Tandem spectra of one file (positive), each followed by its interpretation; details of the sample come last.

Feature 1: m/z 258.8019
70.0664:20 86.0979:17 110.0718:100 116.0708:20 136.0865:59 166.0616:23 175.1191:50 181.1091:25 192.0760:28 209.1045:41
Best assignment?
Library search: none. No formula scored well. Observed at 2.7 min.

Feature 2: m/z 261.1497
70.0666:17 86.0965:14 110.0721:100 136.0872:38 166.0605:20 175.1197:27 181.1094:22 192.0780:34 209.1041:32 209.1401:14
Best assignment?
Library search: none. No formula scored well. Low-mass fragments fit 86.0965 C5H12N+. Observed at 2.7 min.

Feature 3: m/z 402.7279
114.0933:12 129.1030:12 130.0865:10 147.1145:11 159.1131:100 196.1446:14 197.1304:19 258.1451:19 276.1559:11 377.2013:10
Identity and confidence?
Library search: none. No formula scored well. Observed at 2.8 min.

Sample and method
Organism or sample type: Homo sapiens
Mass spectrometer: maXis
Material: blood plasma
Extract: ethanol-water (9:1)
Method: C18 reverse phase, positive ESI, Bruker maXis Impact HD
Clinical group: depression
Dataset: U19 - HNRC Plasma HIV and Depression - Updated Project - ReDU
